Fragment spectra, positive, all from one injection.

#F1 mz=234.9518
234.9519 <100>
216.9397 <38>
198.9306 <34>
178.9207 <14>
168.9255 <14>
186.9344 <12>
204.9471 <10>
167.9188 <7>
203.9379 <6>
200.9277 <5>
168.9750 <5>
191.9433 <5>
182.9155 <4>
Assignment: Likely inorganic or metal-containing ion. Confidence 0.80. Elutes at 0.0 min.

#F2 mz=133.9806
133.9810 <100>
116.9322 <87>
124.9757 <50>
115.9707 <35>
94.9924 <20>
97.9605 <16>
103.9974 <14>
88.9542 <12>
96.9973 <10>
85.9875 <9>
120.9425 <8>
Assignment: Likely inorganic or metal-containing ion. Confidence 0.80. Elutes at 0.0 min.

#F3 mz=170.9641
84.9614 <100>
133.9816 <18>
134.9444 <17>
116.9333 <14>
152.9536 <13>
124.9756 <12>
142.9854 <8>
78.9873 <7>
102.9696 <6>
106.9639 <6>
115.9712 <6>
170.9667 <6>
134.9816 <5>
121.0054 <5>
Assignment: Likely inorganic or metal-containing ion. Confidence 0.80. Elutes at 0.1 min.

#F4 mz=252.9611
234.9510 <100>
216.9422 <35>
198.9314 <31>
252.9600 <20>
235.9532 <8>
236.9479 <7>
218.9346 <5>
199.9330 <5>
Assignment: Likely inorganic or metal-containing ion. Confidence 0.80. Elutes at 0.1 min.

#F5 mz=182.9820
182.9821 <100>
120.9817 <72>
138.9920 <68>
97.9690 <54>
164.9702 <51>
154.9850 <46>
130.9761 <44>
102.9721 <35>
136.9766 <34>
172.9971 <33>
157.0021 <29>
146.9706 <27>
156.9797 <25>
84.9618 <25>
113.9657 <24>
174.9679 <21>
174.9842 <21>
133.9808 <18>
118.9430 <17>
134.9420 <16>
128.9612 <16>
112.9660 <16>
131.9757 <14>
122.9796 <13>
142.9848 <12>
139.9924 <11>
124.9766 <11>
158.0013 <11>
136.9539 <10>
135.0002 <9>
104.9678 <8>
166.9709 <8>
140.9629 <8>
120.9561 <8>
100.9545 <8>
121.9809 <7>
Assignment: Likely inorganic or metal-containing ion. Confidence 0.80. Elutes at 0.2 min.

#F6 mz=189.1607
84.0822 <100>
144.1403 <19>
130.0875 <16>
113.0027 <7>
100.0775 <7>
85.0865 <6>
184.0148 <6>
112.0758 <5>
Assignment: Best ion formula, uncertain: C9H21N2O2+. Class: Carboxylic acids and derivatives. This scan alone may not settle the call. Confidence 0.90. Elutes at 0.3 min.
Assigned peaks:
  84.0822: C5H10N+
  100.0775: C5H10NO+ (loss of C4H11NO)
  112.0758: C6H10NO+ (loss of C3H11NO)
  130.0875: C6H12NO2+ (loss of C3H9N)
  144.1403: C8H18NO+ (loss of CH3NO)

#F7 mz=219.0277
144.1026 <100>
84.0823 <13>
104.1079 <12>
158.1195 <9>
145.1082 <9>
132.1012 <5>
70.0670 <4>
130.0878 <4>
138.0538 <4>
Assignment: No confident match or formula. Elutes at 0.3 min.

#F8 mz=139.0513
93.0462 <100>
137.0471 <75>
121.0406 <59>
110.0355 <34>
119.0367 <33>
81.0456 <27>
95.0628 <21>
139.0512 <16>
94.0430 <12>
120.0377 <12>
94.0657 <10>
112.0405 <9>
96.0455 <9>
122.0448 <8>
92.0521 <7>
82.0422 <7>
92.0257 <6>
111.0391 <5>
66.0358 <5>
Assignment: [M+H]+ of C6H6N2O2, probably Urocanic acid, O=C(O)C=Cc1cnc[nH]1. Elutes at 0.4 min.

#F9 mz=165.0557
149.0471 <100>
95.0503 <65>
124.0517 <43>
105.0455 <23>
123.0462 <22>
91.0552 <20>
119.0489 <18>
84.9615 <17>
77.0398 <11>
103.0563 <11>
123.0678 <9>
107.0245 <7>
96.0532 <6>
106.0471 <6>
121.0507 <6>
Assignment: Best ion formula, uncertain: C9H9O3+. Confidence 0.78. Elutes at 0.5 min.
Assigned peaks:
  77.0398: C6H5+ (loss of C3H4O3)
  91.0552: C7H7+ (loss of C2H2O3)
  95.0503: C6H7O+ (loss of C3H2O2)
  119.0489: C8H7O+ (loss of CH2O2)
  123.0462: C7H7O2+ (loss of C2H2O)
  124.0517: C7H8O2+•

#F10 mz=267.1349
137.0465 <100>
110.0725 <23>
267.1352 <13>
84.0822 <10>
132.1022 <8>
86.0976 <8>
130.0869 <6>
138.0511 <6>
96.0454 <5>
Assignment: The ion is C13H19N2O4+. This scan alone may not settle the call. Elutes at 0.5 min.

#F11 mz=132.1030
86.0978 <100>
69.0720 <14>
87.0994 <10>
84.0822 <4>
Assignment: Likely Isoleucine, CCC(C)C(N)C(=O)O or a close isomer (C6H13NO2, [M+H]+). Class: Carboxylic acids and derivatives. Confidence 0.83. Elutes at 0.5 min.
Possible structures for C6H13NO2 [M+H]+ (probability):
  Isoleucine, CCC(C)C(N)C(=O)O: 0.83
  none of these: 0.17
Assigned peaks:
  84.0822: C5H10N+ (loss of CH4O2)
  86.0978: C5H12N+ (loss of CH2O2)

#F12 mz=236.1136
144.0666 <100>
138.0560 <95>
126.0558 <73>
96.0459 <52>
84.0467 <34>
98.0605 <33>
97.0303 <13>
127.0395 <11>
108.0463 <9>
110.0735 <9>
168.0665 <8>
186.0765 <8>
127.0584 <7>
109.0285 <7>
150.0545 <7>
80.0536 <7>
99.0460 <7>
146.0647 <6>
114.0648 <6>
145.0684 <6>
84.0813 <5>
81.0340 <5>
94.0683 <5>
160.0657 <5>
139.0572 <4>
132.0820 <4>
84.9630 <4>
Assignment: [M+H]+ of C9H17NO6; best candidate, uncertain: Methyl 2-acetamido-2-deoxy-glucopyranoside, COC1OC(CO)C(O)C(O)C1NC(C)=O. Class: Organooxygen compounds. Confidence 0.53. Elutes at 0.5 min.
Possible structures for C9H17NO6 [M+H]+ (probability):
  Methyl 2-acetamido-2-deoxy-glucopyranoside, COC1OC(CO)C(O)C(O)C1NC(C)=O: 0.53
  COC1C(O)C(CO)OC(O)C1NC(C)=O: 0.12
  none of these: 0.35
Assigned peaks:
  81.0340: C5H5O+
  84.0813: C5H10N+
  96.0459: C5H6NO+
  97.0303: C5H5O2+
  98.0605: C5H8NO+
  99.0460: C5H7O2+
  108.0463: C6H6NO+
  109.0285: C6H5O2+
  126.0558: C6H8NO2+
  127.0395: C6H7O3+
  138.0560: C7H8NO2+ (loss of C2H10O4)
  144.0666: C6H10NO3+ (loss of C3H8O3)
  168.0665: C8H10NO3+ (loss of CH8O3)
  186.0765: C8H12NO4+ (loss of CH6O2)

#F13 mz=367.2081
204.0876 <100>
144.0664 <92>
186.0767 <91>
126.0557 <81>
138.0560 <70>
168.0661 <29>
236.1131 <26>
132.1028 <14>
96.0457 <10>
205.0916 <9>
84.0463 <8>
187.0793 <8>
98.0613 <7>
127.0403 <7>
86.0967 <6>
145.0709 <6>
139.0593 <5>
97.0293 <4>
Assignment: By mass alone: 144.0664 C6H10NO3+, 98.0613 C5H8NO+, 96.0457 C5H6NO+, 86.0967 C5H12N+. Formula candidates: C15H31N2O8+ (81% of fragment height). Elutes at 0.6 min.

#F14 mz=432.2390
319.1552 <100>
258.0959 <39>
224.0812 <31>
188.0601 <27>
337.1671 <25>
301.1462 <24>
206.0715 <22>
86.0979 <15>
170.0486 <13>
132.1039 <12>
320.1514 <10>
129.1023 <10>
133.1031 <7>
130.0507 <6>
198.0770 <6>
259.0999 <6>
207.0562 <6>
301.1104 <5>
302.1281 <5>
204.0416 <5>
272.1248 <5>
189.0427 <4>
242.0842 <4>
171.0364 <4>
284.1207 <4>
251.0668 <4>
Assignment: By mass alone: 133.1031 C10H13+, 132.1039 C6H14NO2+, 130.0507 C5H8NO3+, 86.0979 C5H12N+. Elutes at 0.6 min.

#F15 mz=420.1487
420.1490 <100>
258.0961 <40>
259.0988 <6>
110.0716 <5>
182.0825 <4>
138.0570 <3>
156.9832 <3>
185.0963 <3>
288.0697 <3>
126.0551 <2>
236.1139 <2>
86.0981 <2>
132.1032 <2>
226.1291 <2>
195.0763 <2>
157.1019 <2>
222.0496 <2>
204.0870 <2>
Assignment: Precursor loses C6H10O5 to 258.0961. By mass alone: 138.0570 C7H8NO2+, 86.0981 C5H12N+. Formula candidates: C21H26NO6S+ (93% of fragment height). Elutes at 0.7 min.

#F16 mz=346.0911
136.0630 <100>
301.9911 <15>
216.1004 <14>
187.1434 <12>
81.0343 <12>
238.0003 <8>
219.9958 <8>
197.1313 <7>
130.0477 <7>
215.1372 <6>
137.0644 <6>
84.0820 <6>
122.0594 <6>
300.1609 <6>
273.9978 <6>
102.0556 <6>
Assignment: Best ion formula, uncertain: C11H17N5O6P+. This scan alone may not settle the call. Confidence 0.73. Elutes at 1.0 min.
Possible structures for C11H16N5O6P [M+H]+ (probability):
  COC1CC(n2cnc3c(N)ncnc32)OC1COP(=O)(O)O: 0.11
  COP(=O)(O)OCC1OC(n2cnc3c(N)ncnc32)CC1O: 0.09
  none of these: 0.80
Assigned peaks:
  81.0343: C5H5O+
  84.0820: C5H10N+
  102.0556: C4H8NO2+
  136.0630: C5H6N5+
  197.1313: C10H17N2O2+
  273.9978: C6H5N5O6P+ (loss of C5H12)

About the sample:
Species: Mus musculus
Instrument: maXis
Preparation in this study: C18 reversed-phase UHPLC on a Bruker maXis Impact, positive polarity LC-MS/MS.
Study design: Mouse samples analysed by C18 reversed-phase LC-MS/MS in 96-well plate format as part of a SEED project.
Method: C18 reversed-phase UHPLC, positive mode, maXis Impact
Dataset: SEED - select analysis files
